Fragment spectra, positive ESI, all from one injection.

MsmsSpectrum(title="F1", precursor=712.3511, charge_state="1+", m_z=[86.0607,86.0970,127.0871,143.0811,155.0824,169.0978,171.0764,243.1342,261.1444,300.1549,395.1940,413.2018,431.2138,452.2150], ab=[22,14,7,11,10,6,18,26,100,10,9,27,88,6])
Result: Low-mass fragments fit 171.0764 C7H11N2O3+, 169.0978 C8H13N2O2+, 127.0871 C6H11N2O+, 86.0970 C5H12N+. Formula candidates: C31H50N7O12+ (score 0.12, explains 82%). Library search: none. Retention time: 3.3 min.

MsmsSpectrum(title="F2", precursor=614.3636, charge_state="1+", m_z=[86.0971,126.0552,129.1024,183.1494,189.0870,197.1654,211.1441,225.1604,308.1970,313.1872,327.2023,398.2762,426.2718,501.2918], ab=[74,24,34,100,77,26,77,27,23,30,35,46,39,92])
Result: Low-mass fragments fit 129.1024 C6H13N2O+, 126.0552 C6H8NO2+. Formula: undetermined. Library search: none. Retention time: 3.3 min.

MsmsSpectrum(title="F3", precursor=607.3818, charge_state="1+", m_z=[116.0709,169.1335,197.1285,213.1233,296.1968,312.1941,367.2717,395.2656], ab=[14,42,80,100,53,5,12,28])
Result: Tentatively CC(C)C(NC(=O)C1CCCN1)C(=O)NC(C(=O)NC(C(=O)N1CCCC1C(=O)N1CCCC1C(=O)O)C(C)C)C(C)C or a related isomer (C30H50N6O7, [M+H]+). Class: Polypeptides. Estimated probability 0.64. Retention time: 3.4 min.
Fragment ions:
- 116.0709 C5H10NO2+
- 169.1335 C9H17N2O+
- 197.1285 C10H17N2O2+
- 213.1233 C10H17N2O3+
- 296.1968 C15H26N3O3+
- 367.2717 C19H35N4O3+
- 395.2656 C20H35N4O4+
Chance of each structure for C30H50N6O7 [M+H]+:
- CC(C)C(NC(=O)C1CCCN1)C(=O)NC(C(=O)NC(C(=O)N1CCCC1C(=O)N1CCCC1C(=O)O)C(C)C)C(C)C: 64%
- CC(C)C(N)C(=O)N1CCCC1C(=O)NC(C(=O)NC(C(=O)N1CCCC1C(=O)N1CCCC1C(=O)O)C(C)C)C(C)C (in silico): 4%
- none of these: 32%

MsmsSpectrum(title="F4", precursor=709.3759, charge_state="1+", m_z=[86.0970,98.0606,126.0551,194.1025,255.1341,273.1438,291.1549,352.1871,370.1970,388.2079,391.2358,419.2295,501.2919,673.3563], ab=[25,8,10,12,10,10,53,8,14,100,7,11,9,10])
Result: Losses from the precursor: 2 H2O to 673.3563. Low-mass fragments fit 126.0551 C6H8NO2+, 98.0606 C5H8NO+, 86.0970 C5H12N+. Commonly read as 86.0970 (leucine or isoleucine immonium), though other structures fit. Formula: undetermined. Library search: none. Retention time: 3.5 min.

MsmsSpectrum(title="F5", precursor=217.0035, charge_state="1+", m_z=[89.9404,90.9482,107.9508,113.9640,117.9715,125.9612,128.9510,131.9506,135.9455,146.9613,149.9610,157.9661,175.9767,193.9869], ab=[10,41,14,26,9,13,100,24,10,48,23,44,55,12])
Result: Reads as inorganic or metal-containing ion. Estimated probability 0.80. Retention time: 3.2 min.

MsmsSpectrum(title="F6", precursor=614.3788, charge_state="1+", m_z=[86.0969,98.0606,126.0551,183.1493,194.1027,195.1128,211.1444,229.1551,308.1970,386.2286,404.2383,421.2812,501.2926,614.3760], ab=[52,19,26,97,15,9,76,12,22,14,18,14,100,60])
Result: Ion C29H52N5O9+, likely [M+H]+ of C29H51N5O9; structure open. Estimated probability 0.80. Retention time: 3.3 min.
Fragment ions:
- 86.0969 C5H12N+
- 98.0606 C5H8NO+
- 126.0551 C6H8NO2+
- 183.1493 C10H19N2O+
- 194.1027 C7H16NO5+
- 195.1128 C10H15N2O2+
- 211.1444 C11H19N2O2+
- 229.1551 C11H21N2O3+
- 308.1970 C16H26N3O3+
- 386.2286 C18H32N3O6+
- 501.2926 C23H41N4O8+
- 614.3760 C29H52N5O9+ precursor

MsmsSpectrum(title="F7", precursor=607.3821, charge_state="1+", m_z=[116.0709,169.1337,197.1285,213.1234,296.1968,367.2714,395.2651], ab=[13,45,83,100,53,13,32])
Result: Tentatively CC(C)C(NC(=O)C1CCCN1)C(=O)NC(C(=O)NC(C(=O)N1CCCC1C(=O)N1CCCC1C(=O)O)C(C)C)C(C)C or a related isomer (C30H50N6O7, [M+H]+). Estimated probability 0.64. Retention time: 3.5 min.
Fragment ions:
- 116.0709 C5H10NO2+
- 169.1337 C9H17N2O+
- 197.1285 C10H17N2O2+
- 213.1234 C10H17N2O3+
- 296.1968 C15H26N3O3+
- 367.2714 C19H35N4O3+
- 395.2651 C20H35N4O4+
Chance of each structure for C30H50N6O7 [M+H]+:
- CC(C)C(NC(=O)C1CCCN1)C(=O)NC(C(=O)NC(C(=O)N1CCCC1C(=O)N1CCCC1C(=O)O)C(C)C)C(C)C: 64%
- CC(C)C(N)C(=O)N1CCCC1C(=O)NC(C(=O)NC(C(=O)N1CCCC1C(=O)N1CCCC1C(=O)O)C(C)C)C(C)C (in silico): 4%
- none of these: 32%

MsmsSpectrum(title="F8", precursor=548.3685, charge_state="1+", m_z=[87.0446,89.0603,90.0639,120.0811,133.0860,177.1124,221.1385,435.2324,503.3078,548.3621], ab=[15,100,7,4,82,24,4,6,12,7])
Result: Low-mass fragments fit 133.0860 C6H13O3+, 89.0603 C4H9O2+, 87.0446 C4H7O2+. Commonly read as 133.0860 (polyethylene glycol unit), 89.0603 (polyethylene glycol unit), though other structures fit. Formula: undetermined. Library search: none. Retention time: 3.7 min.

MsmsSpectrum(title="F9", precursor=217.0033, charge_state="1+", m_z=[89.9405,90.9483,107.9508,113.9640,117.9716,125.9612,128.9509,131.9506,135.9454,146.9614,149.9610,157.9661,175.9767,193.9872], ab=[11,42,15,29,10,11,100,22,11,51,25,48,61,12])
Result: Reads as inorganic or metal-containing ion. Estimated probability 0.80. Retention time: 3.7 min.

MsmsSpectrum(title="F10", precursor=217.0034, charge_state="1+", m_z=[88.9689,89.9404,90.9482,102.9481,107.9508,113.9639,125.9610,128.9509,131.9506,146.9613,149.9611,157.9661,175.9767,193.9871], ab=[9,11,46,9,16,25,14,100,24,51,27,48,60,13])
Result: Reads as inorganic or metal-containing ion. Estimated probability 0.80. Retention time: 3.1 min.

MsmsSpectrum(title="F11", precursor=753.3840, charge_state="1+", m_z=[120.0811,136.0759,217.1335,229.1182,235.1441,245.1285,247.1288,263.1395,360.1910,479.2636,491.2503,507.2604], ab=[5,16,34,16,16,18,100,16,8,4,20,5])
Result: Low-mass fragments fit 136.0759 C8H10NO+. Commonly read as 136.0759 (tyrosine immonium), though other structures fit. Formula candidates: C34H61N2O14S+ (score 0.27, explains 93%). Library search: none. Retention time: 3.7 min.

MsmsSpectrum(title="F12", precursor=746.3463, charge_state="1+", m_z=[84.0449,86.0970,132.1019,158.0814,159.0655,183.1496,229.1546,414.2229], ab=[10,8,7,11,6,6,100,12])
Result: Low-mass fragments fit 159.0655 C7H11O4+, 158.0814 C7H12NO3+, 132.1019 C6H14NO2+, 86.0970 C5H12N+, 84.0449 C4H6NO+. Formula: undetermined. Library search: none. Retention time: 3.4 min.

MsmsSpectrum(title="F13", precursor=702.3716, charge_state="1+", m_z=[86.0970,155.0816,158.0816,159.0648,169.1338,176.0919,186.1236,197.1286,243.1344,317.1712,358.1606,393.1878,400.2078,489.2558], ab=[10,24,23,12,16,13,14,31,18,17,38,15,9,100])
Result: Low-mass fragments fit 169.1338 C9H17N2O+, 158.0816 C7H12NO3+, 155.0816 C7H11N2O2+, 86.0970 C5H12N+. Formula: undetermined. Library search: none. Retention time: 3.1 min.

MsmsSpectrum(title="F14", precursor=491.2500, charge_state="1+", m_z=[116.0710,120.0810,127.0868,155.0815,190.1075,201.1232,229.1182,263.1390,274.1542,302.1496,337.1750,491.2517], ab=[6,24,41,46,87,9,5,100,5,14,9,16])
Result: Tentative composition C24H35N4O7+. Estimated probability 0.65. Retention time: 3.3 min.
Fragment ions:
- 116.0710 C5H10NO2+
- 120.0810 C8H10N+
- 127.0868 C6H11N2O+
- 155.0815 C7H11N2O2+
- 190.1075 C8H16NO4+
- 201.1232 C9H17N2O3+
- 229.1182 C10H17N2O4+
- 263.1390 C14H19N2O3+
- 302.1496 C16H20N3O3+
- 491.2517 C24H35N4O7+ precursor
Chance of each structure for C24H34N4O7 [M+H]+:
- CCC(C)C(NC(=O)C(N)CC(=O)O)C(=O)N1CCCC1C(=O)NC(Cc1ccccc1)C(=O)O: 14%
- none of these: 86%

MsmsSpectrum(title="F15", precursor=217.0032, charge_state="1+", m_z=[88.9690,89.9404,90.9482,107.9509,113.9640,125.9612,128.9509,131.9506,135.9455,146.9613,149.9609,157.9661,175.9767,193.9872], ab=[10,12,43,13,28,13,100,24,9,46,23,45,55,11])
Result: Reads as inorganic or metal-containing ion. Estimated probability 0.80. Retention time: 3.6 min.

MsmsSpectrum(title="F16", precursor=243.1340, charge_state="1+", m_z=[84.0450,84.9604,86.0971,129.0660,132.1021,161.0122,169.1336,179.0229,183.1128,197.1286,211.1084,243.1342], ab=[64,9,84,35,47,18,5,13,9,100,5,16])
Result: Ion C11H19N2O4+, likely [M+H]+ of C11H18N2O4; structure open. Estimated probability 0.82. Retention time: 3.1 min.
Fragment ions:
- 84.0450 C4H6NO+
- 86.0971 C5H12N+
- 129.0660 C5H9N2O2+
- 132.1021 C6H14NO2+
- 169.1336 C9H17N2O+ (loss of C2H2O3)
- 183.1128 C9H15N2O2+ (loss of C2H4O2)
- 197.1286 C10H17N2O2+ (loss of CH2O2)
- 211.1084 C10H15N2O3+ (loss of CH4O)
- 243.1342 C11H19N2O4+ precursor
Chance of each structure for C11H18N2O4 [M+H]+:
- 3-(5-butan-2-yl-3,6-dioxopiperazin-2-yl)propanoic acid, CCC(C)C1NC(=O)C(CCC(=O)O)NC1=O: 7%
- PyroglutamylIsoleucine, CCC(C)C(NC(=O)C1CCC(=O)N1)C(=O)O: 6%
- Pyroglutamylleucine, CC(C)CC(NC(=O)C1CCC(=O)N1)C(=O)O: 5%
- none of these: 82%

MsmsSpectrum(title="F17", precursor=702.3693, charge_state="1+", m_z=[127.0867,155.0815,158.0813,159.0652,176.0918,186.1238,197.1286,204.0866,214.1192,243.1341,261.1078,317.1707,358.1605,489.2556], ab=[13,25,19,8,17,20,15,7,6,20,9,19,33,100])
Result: Low-mass fragments fit 159.0652 C7H11O4+, 158.0813 C7H12NO3+, 155.0815 C7H11N2O2+, 127.0867 C6H11N2O+. Formula: undetermined. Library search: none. Retention time: 3.1 min.

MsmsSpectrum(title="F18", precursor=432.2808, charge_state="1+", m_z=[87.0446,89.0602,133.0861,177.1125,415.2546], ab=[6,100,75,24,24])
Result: Likely Nonaethylene glycol, OCCOCCOCCOCCOCCOCCOCCOCCOCCO (C18H38O10, [M+NH4]+). Estimated probability 0.88. Retention time: 3.5 min.
Fragment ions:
- 87.0446 C4H7O2+
- 89.0602 C4H9O2+
- 133.0861 C6H13O3+
- 177.1125 C8H17O4+
- 415.2546 C18H39O10+ (loss of NH3)
Chance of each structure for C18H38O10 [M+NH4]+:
- Nonaethylene glycol, OCCOCCOCCOCCOCCOCCOCCOCCOCCO: 88%
- none of these: 12%

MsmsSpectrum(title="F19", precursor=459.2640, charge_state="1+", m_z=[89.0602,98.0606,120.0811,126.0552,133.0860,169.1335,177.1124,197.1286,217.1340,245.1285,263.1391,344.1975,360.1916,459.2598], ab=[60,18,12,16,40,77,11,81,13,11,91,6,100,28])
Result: Low-mass fragments fit 169.1335 C9H17N2O+, 133.0860 C6H13O3+, 126.0552 C6H8NO2+, 120.0811 C8H10N+, 98.0606 C5H8NO+, 89.0602 C4H9O2+. Commonly read as 133.0860 (polyethylene glycol unit), 89.0602 (polyethylene glycol unit), though other structures fit. Formula: undetermined. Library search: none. Retention time: 3.6 min.

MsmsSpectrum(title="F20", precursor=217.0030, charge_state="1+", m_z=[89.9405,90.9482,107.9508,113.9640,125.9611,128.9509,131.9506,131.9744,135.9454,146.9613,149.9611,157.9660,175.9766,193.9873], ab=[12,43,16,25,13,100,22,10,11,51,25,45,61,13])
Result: Reads as inorganic or metal-containing ion. Estimated probability 0.80. Retention time: 3.4 min.

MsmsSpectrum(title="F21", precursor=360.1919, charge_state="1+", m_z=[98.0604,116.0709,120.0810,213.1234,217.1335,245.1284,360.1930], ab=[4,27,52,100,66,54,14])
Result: Likely Phe-Pro-Pro, NC(Cc1ccccc1)C(=O)N1CCCC1C(=O)N1CCCC1C(=O)O or a close isomer (C19H25N3O4, [M+H]+). Estimated probability 0.74. Retention time: 3.3 min.
Fragment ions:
- 98.0604 C5H8NO+
- 116.0709 C5H10NO2+
- 120.0810 C8H10N+
- 213.1234 C10H17N2O3+
- 217.1335 C13H17N2O+
- 245.1284 C14H17N2O2+
- 360.1930 C19H26N3O4+ precursor
Chance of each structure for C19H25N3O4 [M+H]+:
- Phe-Pro-Pro, NC(Cc1ccccc1)C(=O)N1CCCC1C(=O)N1CCCC1C(=O)O: 74%
- none of these: 26%

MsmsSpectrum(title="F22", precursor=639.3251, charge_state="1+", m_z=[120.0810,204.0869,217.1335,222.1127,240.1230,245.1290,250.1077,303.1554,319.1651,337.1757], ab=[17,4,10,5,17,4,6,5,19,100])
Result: Low-mass fragments fit 120.0810 C8H10N+. Commonly read as 120.0810 (phenylalanine immonium), though other structures fit. Formula candidates: C28H52N2O12P+ (score 0.10, explains 91%). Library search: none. Retention time: 3.2 min.

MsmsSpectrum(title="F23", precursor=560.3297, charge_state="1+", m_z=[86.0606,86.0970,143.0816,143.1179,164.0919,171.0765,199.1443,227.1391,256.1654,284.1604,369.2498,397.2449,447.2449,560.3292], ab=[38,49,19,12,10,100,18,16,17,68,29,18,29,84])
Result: Low-mass fragments fit 171.0765 C7H11N2O3+, 164.0919 C6H14NO4+, 143.1179 C7H15N2O+, 143.0816 C6H11N2O2+, 86.0970 C5H12N+, 86.0606 C4H8NO+. Commonly read as 86.0970 (leucine or isoleucine immonium), though other structures fit. Formula candidates: C25H46N5O9+ (score 0.38, explains 97%). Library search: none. Retention time: 3.2 min.

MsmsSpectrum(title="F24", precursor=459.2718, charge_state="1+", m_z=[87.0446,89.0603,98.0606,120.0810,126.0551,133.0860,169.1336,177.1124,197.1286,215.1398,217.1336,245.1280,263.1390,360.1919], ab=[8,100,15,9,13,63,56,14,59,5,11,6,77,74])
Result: Low-mass fragments fit 169.1336 C9H17N2O+, 133.0860 C6H13O3+, 126.0551 C6H8NO2+, 120.0810 C8H10N+, 98.0606 C5H8NO+, 89.0603 C4H9O2+, 87.0446 C4H7O2+. Commonly read as 133.0860 (polyethylene glycol unit), 89.0603 (polyethylene glycol unit), though other structures fit. Formula: undetermined. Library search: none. Retention time: 3.6 min.

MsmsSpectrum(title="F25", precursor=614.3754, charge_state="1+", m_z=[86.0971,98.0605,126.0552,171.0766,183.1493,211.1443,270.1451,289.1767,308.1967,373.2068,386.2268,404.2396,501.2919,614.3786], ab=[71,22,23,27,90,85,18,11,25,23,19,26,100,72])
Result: Ion C29H52N5O9+, likely [M+H]+ of C29H51N5O9; structure open. Estimated probability 0.78. Retention time: 3.4 min.
Fragment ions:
- 86.0971 C5H12N+
- 98.0605 C5H8NO+
- 126.0552 C6H8NO2+
- 171.0766 C7H11N2O3+
- 183.1493 C10H19N2O+
- 211.1443 C11H19N2O2+
- 270.1451 C12H20N3O4+
- 289.1767 C13H25N2O5+
- 308.1967 C16H26N3O3+
- 404.2396 C18H34N3O7+
- 501.2919 C23H41N4O8+
- 614.3786 C29H52N5O9+ precursor

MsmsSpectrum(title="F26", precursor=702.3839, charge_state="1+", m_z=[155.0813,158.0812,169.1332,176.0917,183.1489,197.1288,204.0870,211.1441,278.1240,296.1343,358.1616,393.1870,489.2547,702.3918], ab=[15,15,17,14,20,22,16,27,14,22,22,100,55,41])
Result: Low-mass fragments fit 158.0812 C7H12NO3+, 155.0813 C7H11N2O2+. Formula candidates: C37H51F3N5O5+ (score 0.31, explains 92%). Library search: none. Retention time: 3.1 min.

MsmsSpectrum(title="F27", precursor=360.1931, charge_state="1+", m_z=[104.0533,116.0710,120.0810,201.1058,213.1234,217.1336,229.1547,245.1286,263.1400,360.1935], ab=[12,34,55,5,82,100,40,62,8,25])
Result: Likely Pro-Phe-Pro, O=C(NC(Cc1ccccc1)C(=O)N1CCCC1C(=O)O)C1CCCN1 or a close isomer (C19H25N3O4, [M+H]+). Estimated probability 0.73. Retention time: 3.1 min.
Fragment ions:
- 116.0710 C5H10NO2+
- 120.0810 C8H10N+
- 213.1234 C10H17N2O3+
- 217.1336 C13H17N2O+
- 229.1547 C11H21N2O3+
- 245.1286 C14H17N2O2+
- 263.1400 C14H19N2O3+ (loss of C5H7NO)
- 360.1935 C19H26N3O4+ precursor
Chance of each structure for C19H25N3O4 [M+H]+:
- Pro-Phe-Pro, O=C(NC(Cc1ccccc1)C(=O)N1CCCC1C(=O)O)C1CCCN1: 73%
- Phe-Pro-Pro, NC(Cc1ccccc1)C(=O)N1CCCC1C(=O)N1CCCC1C(=O)O: 8%
- none of these: 19%

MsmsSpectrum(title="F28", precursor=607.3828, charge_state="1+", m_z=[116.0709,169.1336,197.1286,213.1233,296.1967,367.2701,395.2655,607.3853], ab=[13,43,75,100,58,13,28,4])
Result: Tentatively CC(C)C(NC(=O)C1CCCN1)C(=O)NC(C(=O)NC(C(=O)N1CCCC1C(=O)N1CCCC1C(=O)O)C(C)C)C(C)C or a related isomer (C30H50N6O7, [M+H]+). Class: Polypeptides. Estimated probability 0.64. Retention time: 3.3 min.
Fragment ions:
- 116.0709 C5H10NO2+
- 169.1336 C9H17N2O+
- 197.1286 C10H17N2O2+
- 213.1233 C10H17N2O3+
- 296.1967 C15H26N3O3+
- 395.2655 C20H35N4O4+
- 607.3853 C30H51N6O7+ precursor
Chance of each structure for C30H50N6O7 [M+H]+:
- CC(C)C(NC(=O)C1CCCN1)C(=O)NC(C(=O)NC(C(=O)N1CCCC1C(=O)N1CCCC1C(=O)O)C(C)C)C(C)C: 64%
- CC(C)C(N)C(=O)N1CCCC1C(=O)NC(C(=O)NC(C(=O)N1CCCC1C(=O)N1CCCC1C(=O)O)C(C)C)C(C)C (in silico): 4%
- none of these: 32%

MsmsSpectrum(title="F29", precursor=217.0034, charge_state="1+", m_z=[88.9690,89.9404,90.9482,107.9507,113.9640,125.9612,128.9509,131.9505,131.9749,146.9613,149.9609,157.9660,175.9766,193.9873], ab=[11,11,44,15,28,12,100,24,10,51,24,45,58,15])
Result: Reads as inorganic or metal-containing ion. Estimated probability 0.80. Retention time: 3.4 min.

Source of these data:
Organism or sample type: Pseudomonas sp.
MS platform: Q-Exactive
Strain: SVMP4
Data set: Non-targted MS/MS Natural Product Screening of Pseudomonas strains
